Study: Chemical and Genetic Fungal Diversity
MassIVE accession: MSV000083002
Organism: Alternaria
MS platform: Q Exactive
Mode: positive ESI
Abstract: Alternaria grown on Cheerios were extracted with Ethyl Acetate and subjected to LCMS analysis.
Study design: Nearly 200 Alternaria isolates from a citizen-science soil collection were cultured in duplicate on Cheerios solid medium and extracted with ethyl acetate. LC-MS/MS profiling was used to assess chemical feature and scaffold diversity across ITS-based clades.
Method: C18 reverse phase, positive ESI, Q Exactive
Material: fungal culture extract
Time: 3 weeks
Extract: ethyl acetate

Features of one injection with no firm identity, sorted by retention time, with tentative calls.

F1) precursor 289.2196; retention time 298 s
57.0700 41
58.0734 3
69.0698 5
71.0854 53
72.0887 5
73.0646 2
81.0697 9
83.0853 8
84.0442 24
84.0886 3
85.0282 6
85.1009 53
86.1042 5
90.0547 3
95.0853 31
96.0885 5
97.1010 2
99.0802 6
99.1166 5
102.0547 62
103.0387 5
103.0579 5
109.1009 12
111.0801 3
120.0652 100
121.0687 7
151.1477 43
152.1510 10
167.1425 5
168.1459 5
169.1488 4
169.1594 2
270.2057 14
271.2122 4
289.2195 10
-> Low-mass fragments fit 99.0802 C6H11O+, 85.1009 C6H13+, 85.0282 C4H5O2+, 84.0442 C4H6NO+, 83.0853 C6H11+, 81.0697 C6H9+, 71.0854 C5H11+, 57.0700 C4H9+.

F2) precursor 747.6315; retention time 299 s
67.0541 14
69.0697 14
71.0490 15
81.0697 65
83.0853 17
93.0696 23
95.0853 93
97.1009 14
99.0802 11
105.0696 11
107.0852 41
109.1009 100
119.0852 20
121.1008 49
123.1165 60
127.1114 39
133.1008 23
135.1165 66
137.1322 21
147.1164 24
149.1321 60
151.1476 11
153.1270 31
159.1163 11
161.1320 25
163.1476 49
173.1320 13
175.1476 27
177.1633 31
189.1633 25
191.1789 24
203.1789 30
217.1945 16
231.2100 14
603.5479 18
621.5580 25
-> Candidate ion formulas, none certain: C43H87O9+, score 0.75. The first would be C43H86O9 as [M+H]+. If C43H87O9+: main product ions: 231.2100 C17H27+, 217.1945 C16H25+, 203.1789 C15H23+, 191.1789 C14H23+, 189.1633 C14H21+, 177.1633 C13H21+, 175.1476 C13H19+, 173.1320 C13H17+, 163.1476 C12H19+, 161.1320 C12H17+, 159.1163 C12H15+, 153.1270 C10H17O+, 151.1476 C11H19+, 149.1321 C11H17+, 147.1164 C11H15+, 137.1322 C10H17+, 135.1165 C10H15+, 133.1008 C10H13+, 127.1114 C8H15O+, 119.0852 C9H11+, 109.1009 C8H13+, 107.0852 C8H11+, 105.0696 C8H9+, 99.0802 C6H11O+, 97.1009 C7H13+, 95.0853 C7H11+, 93.0696 C7H9+, 83.0853 C6H11+, 81.0697 C6H9+, 71.0490 C4H7O+, 69.0697 C5H9+, 67.0541 C5H7+.

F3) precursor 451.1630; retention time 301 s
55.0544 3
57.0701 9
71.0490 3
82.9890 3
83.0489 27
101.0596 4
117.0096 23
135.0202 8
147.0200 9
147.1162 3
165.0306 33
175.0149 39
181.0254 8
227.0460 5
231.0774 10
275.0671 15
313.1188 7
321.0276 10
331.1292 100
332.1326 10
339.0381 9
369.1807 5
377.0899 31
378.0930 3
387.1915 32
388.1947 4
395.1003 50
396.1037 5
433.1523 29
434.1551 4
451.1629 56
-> Best ion formula, uncertain: C19H33O8P2+. Estimated probability 0.61.
Peak formulas, by exact mass: m/z 451.1629 C19H33O8P2+ precursor; m/z 433.1523 C19H31O7P2+; m/z 395.1003 C15H25O8P2+; m/z 377.0899 C15H23O7P2+; m/z 369.1807 C19H30O5P+; m/z 339.0381 C11H17O8P2+; m/z 321.0276 C11H15O7P2+; m/z 313.1188 C15H22O5P+; m/z 231.0774 C10H16O4P+; m/z 227.0460 C10H12O4P+; m/z 181.0254 C5H10O5P+; m/z 175.0149 C6H8O4P+; m/z 165.0306 C5H10O4P+; m/z 147.0200 C5H8O3P+; m/z 135.0202 C4H8O3P+; m/z 83.0489 C5H7O+; m/z 57.0701 C4H9+

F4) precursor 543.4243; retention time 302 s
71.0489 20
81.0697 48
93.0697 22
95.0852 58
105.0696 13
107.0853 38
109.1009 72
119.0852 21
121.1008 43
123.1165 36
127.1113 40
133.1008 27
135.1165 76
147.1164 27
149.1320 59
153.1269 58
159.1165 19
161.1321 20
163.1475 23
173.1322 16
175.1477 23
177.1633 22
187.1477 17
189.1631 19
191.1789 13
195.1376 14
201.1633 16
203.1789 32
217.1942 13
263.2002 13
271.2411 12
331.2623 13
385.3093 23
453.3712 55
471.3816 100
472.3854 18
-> Candidate ion formulas, none certain: C31H59O7+, score 0.89. The first would be C31H58O7 as [M+H]+. If C31H59O7+: assigned ions: 471.3816 C31H51O3+, 453.3712 C31H49O2+, 271.2411 C20H31+, 263.2002 C17H27O2+, 217.1942 C16H25+, 203.1789 C15H23+, 201.1633 C15H21+, 195.1376 C12H19O2+, 191.1789 C14H23+, 189.1631 C14H21+, 187.1477 C14H19+, 177.1633 C13H21+, 175.1477 C13H19+, 173.1322 C13H17+, 163.1475 C12H19+, 161.1321 C12H17+, 159.1165 C12H15+, 153.1269 C10H17O+, 149.1320 C11H17+, 147.1164 C11H15+, 135.1165 C10H15+, 133.1008 C10H13+, 127.1113 C8H15O+, 119.0852 C9H11+, 109.1009 C8H13+, 107.0853 C8H11+, 105.0696 C8H9+, 95.0852 C7H11+, 93.0697 C7H9+, 81.0697 C6H9+, 71.0489 C4H7O+.

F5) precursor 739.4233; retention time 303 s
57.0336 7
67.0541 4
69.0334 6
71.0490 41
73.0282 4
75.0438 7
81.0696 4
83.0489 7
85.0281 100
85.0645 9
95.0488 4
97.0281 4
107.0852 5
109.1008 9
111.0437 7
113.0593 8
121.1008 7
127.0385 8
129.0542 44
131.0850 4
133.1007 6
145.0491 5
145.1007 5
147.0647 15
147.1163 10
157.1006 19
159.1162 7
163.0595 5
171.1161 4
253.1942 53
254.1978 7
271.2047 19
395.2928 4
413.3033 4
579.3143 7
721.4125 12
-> [M+H]+ of C39H62O13; a weak lead is CC1OC(OC2C(OC3CCC4(C)C(=CCC5C4CCC4(C)C5CC5OC6(CCC(CO)CO6)C(C)C54)C3)OC(CO)C(O)C2O)C(O)C(O)C1O or something close to it. Likely class: Steroids and steroid derivatives. Estimated probability 0.52.
Peak formulas, by exact mass: m/z 721.4125 C39H61O12+; m/z 579.3143 C31H47O10+; m/z 395.2928 C27H39O2+; m/z 271.2047 C19H27O+; m/z 253.1942 C19H25+; m/z 163.0595 C6H11O5+; m/z 159.1162 C12H15+; m/z 157.1006 C12H13+; m/z 147.1163 C11H15+; m/z 147.0647 C6H11O4+; m/z 145.1007 C11H13+; m/z 145.0491 C6H9O4+; m/z 133.1007 C10H13+; m/z 131.0850 C10H11+; m/z 129.0542 C6H9O3+; m/z 127.0385 C6H7O3+; m/z 113.0593 C6H9O2+; m/z 111.0437 C6H7O2+; m/z 109.1008 C8H13+; m/z 107.0852 C8H11+; m/z 97.0281 C5H5O2+; m/z 95.0488 C6H7O+; m/z 85.0645 C5H9O+; m/z 85.0281 C4H5O2+; m/z 83.0489 C5H7O+; m/z 75.0438 C3H7O2+; m/z 71.0490 C4H7O+; m/z 69.0334 C4H5O+; m/z 67.0541 C5H7+; m/z 57.0336 C3H5O+

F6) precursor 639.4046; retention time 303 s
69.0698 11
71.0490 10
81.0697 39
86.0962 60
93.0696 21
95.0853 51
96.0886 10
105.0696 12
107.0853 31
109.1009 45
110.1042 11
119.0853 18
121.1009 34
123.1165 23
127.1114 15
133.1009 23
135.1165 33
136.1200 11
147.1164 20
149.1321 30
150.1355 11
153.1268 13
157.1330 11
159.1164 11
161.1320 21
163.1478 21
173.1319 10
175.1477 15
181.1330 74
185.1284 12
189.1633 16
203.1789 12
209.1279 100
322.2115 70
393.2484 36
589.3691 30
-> Ion C31H55N6O8+, likely [M+H]+ of C31H54N6O8; structure open. Another ion of the same compound would help confirm this. Estimated probability 0.83.
Peak formulas, by exact mass: m/z 589.3691 C30H49N6O6+; m/z 322.2115 C17H28N3O3+; m/z 209.1279 C11H17N2O2+; m/z 203.1789 C15H23+; m/z 189.1633 C14H21+; m/z 185.1284 C9H17N2O2+; m/z 181.1330 C10H17N2O+; m/z 175.1477 C13H19+; m/z 173.1319 C13H17+; m/z 163.1478 C12H19+; m/z 161.1320 C12H17+; m/z 159.1164 C12H15+; m/z 157.1330 C8H17N2O+; m/z 153.1268 C10H17O+; m/z 149.1321 C11H17+; m/z 147.1164 C11H15+; m/z 135.1165 C10H15+; m/z 133.1009 C10H13+; m/z 127.1114 C8H15O+; m/z 119.0853 C9H11+; m/z 109.1009 C8H13+; m/z 107.0853 C8H11+; m/z 105.0696 C8H9+; m/z 95.0853 C7H11+; m/z 93.0696 C7H9+; m/z 86.0962 C5H12N+; m/z 81.0697 C6H9+; m/z 71.0490 C4H7O+; m/z 69.0698 C5H9+

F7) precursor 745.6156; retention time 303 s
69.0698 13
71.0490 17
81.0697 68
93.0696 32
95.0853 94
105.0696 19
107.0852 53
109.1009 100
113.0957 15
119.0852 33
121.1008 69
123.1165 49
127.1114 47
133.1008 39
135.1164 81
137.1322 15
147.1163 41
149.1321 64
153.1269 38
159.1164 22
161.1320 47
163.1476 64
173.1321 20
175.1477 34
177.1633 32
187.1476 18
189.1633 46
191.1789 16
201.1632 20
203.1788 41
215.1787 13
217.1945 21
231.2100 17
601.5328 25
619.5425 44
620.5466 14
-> Candidate ion formulas, none certain: C43H85O9+, score 0.69. The first would be C43H84O9 as [M+H]+. If C43H85O9+: fragment formulas: 231.2100 C17H27+, 217.1945 C16H25+, 215.1787 C16H23+, 203.1788 C15H23+, 201.1632 C15H21+, 191.1789 C14H23+, 189.1633 C14H21+, 187.1476 C14H19+, 177.1633 C13H21+, 175.1477 C13H19+, 173.1321 C13H17+, 163.1476 C12H19+, 161.1320 C12H17+, 159.1164 C12H15+, 153.1269 C10H17O+, 149.1321 C11H17+, 147.1163 C11H15+, 137.1322 C10H17+, 135.1164 C10H15+, 133.1008 C10H13+, 127.1114 C8H15O+, 119.0852 C9H11+, 113.0957 C7H13O+, 109.1009 C8H13+, 107.0852 C8H11+, 105.0696 C8H9+, 95.0853 C7H11+, 93.0696 C7H9+, 81.0697 C6H9+, 71.0490 C4H7O+, 69.0698 C5H9+.

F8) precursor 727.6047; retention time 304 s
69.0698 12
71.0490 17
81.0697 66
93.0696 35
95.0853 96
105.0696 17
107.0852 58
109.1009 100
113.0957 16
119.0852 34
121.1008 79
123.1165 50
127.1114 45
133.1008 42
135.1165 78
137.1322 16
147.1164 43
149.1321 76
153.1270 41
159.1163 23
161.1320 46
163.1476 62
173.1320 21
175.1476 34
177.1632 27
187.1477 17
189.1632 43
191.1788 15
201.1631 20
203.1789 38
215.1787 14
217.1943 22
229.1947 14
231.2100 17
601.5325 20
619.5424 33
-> Candidate ion formulas, none certain: C43H83O8+, score 0.59. The first would be C43H82O8 as [M+H]+. If C43H83O8+: assigned ions: 231.2100 C17H27+, 229.1947 C17H25+, 217.1943 C16H25+, 215.1787 C16H23+, 203.1789 C15H23+, 201.1631 C15H21+, 191.1788 C14H23+, 189.1632 C14H21+, 187.1477 C14H19+, 177.1632 C13H21+, 175.1476 C13H19+, 173.1320 C13H17+, 163.1476 C12H19+, 161.1320 C12H17+, 159.1163 C12H15+, 153.1270 C10H17O+, 149.1321 C11H17+, 147.1164 C11H15+, 137.1322 C10H17+, 135.1165 C10H15+, 133.1008 C10H13+, 127.1114 C8H15O+, 119.0852 C9H11+, 113.0957 C7H13O+, 109.1009 C8H13+, 107.0852 C8H11+, 105.0696 C8H9+, 95.0853 C7H11+, 93.0696 C7H9+, 81.0697 C6H9+, 71.0490 C4H7O+, 69.0698 C5H9+.

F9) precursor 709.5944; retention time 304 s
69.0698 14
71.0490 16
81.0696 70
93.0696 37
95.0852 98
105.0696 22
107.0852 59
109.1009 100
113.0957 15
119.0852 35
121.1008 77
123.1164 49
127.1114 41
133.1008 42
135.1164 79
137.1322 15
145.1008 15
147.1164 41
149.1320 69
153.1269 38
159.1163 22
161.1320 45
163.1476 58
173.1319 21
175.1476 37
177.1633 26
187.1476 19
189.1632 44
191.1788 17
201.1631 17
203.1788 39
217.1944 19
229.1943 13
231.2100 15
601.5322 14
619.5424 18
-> Candidate ion formulas, none certain: C43H81O7+, score 0.82. The first would be C43H80O7 as [M+H]+. If C43H81O7+: main product ions: 619.5424 C43H71O2+, 231.2100 C17H27+, 229.1943 C17H25+, 217.1944 C16H25+, 203.1788 C15H23+, 201.1631 C15H21+, 191.1788 C14H23+, 189.1632 C14H21+, 187.1476 C14H19+, 177.1633 C13H21+, 175.1476 C13H19+, 173.1319 C13H17+, 163.1476 C12H19+, 161.1320 C12H17+, 159.1163 C12H15+, 153.1269 C10H17O+, 149.1320 C11H17+, 147.1164 C11H15+, 145.1008 C11H13+, 137.1322 C10H17+, 135.1164 C10H15+, 133.1008 C10H13+, 127.1114 C8H15O+, 119.0852 C9H11+, 113.0957 C7H13O+, 109.1009 C8H13+, 107.0852 C8H11+, 105.0696 C8H9+, 95.0852 C7H11+, 93.0696 C7H9+, 81.0696 C6H9+, 71.0490 C4H7O+, 69.0698 C5H9+.

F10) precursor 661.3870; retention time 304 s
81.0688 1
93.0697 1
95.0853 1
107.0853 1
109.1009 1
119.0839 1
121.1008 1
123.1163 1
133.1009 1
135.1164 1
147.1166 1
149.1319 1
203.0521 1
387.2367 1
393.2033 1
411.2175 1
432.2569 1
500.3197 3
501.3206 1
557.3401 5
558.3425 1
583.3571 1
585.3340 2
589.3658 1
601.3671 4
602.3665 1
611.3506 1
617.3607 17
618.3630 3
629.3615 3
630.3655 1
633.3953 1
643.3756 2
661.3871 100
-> Ion C31H54N6NaO8+, likely [M+Na]+ of C31H54N6O8; structure open. Estimated probability 0.89.
Peak formulas, by exact mass: m/z 661.3871 C31H54N6NaO8+ precursor; m/z 643.3756 C31H52N6NaO7+; m/z 633.3953 C30H54N6NaO7+; m/z 629.3615 C30H50N6NaO7+; m/z 617.3607 C29H50N6NaO7+; m/z 601.3671 C29H50N6NaO6+; m/z 589.3658 C28H50N6NaO6+; m/z 585.3340 C28H46N6NaO6+; m/z 557.3401 C27H46N6NaO5+; m/z 393.2033 C23H30NaO4+; m/z 149.1319 C11H17+; m/z 147.1166 C11H15+; m/z 135.1164 C10H15+; m/z 109.1009 C8H13+; m/z 107.0853 C8H11+; m/z 95.0853 C7H11+; m/z 93.0697 C7H9+; m/z 81.0688 C6H9+

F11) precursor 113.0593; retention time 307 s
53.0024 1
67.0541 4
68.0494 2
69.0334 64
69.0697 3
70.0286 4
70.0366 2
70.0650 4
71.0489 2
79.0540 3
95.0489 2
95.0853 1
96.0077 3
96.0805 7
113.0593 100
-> Tentatively (Hydroxyethyl)methacrylate, C=C(C)C(=O)OCCO (C6H10O3, [M+H-H2O]+). Estimated probability 0.67.
Peak formulas, by exact mass: m/z 113.0593 C6H9O2+ precursor; m/z 69.0697 C5H9+; m/z 69.0334 C4H5O+; m/z 67.0541 C5H7+
Ranked candidates for C6H10O3 [M+H-H2O]+: (Hydroxyethyl)methacrylate, C=C(C)C(=O)OCCO (0.67); other (0.33)

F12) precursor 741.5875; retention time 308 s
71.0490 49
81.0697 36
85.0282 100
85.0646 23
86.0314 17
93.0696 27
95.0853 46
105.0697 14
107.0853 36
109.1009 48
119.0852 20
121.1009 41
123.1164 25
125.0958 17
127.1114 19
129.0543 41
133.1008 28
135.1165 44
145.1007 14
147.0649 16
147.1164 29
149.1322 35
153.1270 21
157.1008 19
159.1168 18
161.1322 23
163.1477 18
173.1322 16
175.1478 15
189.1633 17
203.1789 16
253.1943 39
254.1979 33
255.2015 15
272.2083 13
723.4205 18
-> Candidate ion formulas, none certain: C42H82N2O6P+, score 0.39; C43H81O9+, score 0.15. Low-mass fragments fit 173.1322 C13H17+, 163.1477 C12H19+, 161.1322 C12H17+, 159.1168 C12H15+, 157.1008 C12H13+, 153.1270 C10H17O+, 149.1322 C11H17+, 147.1164 C11H15+, 147.0649 C6H11O4+, 145.1007 C11H13+, 135.1165 C10H15+, 133.1008 C10H13+, 129.0543 C6H9O3+, 127.1114 C8H15O+, 125.0958 C8H13O+, 119.0852 C9H11+, 109.1009 C8H13+, 107.0853 C8H11+, 105.0697 C8H9+, 95.0853 C7H11+, 93.0696 C7H9+, 85.0646 C5H9O+, 85.0282 C4H5O2+, 81.0697 C6H9+, 71.0490 C4H7O+.

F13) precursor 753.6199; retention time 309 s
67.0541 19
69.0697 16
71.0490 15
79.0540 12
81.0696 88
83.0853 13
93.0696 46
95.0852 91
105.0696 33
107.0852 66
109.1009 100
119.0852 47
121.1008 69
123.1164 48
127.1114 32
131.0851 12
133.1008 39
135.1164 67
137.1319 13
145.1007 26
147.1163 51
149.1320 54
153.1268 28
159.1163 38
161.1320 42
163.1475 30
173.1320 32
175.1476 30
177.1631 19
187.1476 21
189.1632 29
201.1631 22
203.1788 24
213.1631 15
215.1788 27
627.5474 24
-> Candidate ion formulas, none certain: C45H85O8+, score 0.54. The first would be C45H84O8 as [M+H]+. If C45H85O8+: peaks explained: 215.1788 C16H23+, 213.1631 C16H21+, 203.1788 C15H23+, 201.1631 C15H21+, 189.1632 C14H21+, 187.1476 C14H19+, 177.1631 C13H21+, 175.1476 C13H19+, 173.1320 C13H17+, 163.1475 C12H19+, 161.1320 C12H17+, 159.1163 C12H15+, 153.1268 C10H17O+, 149.1320 C11H17+, 147.1163 C11H15+, 145.1007 C11H13+, 137.1319 C10H17+, 135.1164 C10H15+, 133.1008 C10H13+, 131.0851 C10H11+, 127.1114 C8H15O+, 119.0852 C9H11+, 109.1009 C8H13+, 107.0852 C8H11+, 105.0696 C8H9+, 95.0852 C7H11+, 93.0696 C7H9+, 83.0853 C6H11+, 81.0696 C6H9+, 79.0540 C6H7+, 71.0490 C4H7O+, 69.0697 C5H9+, 67.0541 C5H7+.

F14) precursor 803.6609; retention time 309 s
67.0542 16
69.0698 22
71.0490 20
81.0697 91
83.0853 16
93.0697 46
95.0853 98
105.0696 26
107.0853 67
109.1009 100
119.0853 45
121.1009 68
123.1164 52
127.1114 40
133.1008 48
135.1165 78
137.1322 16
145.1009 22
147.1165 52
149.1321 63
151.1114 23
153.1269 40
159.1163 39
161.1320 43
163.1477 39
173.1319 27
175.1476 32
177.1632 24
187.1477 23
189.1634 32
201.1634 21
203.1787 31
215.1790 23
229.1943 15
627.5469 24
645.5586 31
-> Low-mass fragments fit 173.1319 C13H17+, 163.1477 C12H19+, 161.1320 C12H17+, 159.1163 C12H15+, 153.1269 C10H17O+, 151.1114 C10H15O+, 149.1321 C11H17+, 147.1165 C11H15+, 145.1009 C11H13+, 137.1322 C10H17+, 135.1165 C10H15+, 133.1008 C10H13+, 127.1114 C8H15O+, 119.0853 C9H11+, 109.1009 C8H13+, 107.0853 C8H11+, 105.0696 C8H9+, 95.0853 C7H11+, 93.0697 C7H9+, 83.0853 C6H11+, 81.0697 C6H9+, 71.0490 C4H7O+, 69.0698 C5H9+, 67.0542 C5H7+.

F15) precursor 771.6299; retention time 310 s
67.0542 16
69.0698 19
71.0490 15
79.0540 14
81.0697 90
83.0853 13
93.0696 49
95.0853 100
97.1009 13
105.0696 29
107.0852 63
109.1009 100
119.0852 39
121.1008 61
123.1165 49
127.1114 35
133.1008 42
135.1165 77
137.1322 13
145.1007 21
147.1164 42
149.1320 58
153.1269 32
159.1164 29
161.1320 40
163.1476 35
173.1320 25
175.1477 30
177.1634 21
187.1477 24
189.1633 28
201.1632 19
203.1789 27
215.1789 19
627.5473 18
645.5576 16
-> Low-mass fragments fit 173.1320 C13H17+, 163.1476 C12H19+, 161.1320 C12H17+, 159.1164 C12H15+, 153.1269 C10H17O+, 149.1320 C11H17+, 147.1164 C11H15+, 145.1007 C11H13+, 137.1322 C10H17+, 135.1165 C10H15+, 133.1008 C10H13+, 127.1114 C8H15O+, 119.0852 C9H11+, 109.1009 C8H13+, 107.0852 C8H11+, 105.0696 C8H9+, 97.1009 C7H13+, 95.0853 C7H11+, 93.0696 C7H9+, 83.0853 C6H11+, 81.0697 C6H9+, 79.0540 C6H7+, 71.0490 C4H7O+, 69.0698 C5H9+, 67.0542 C5H7+.
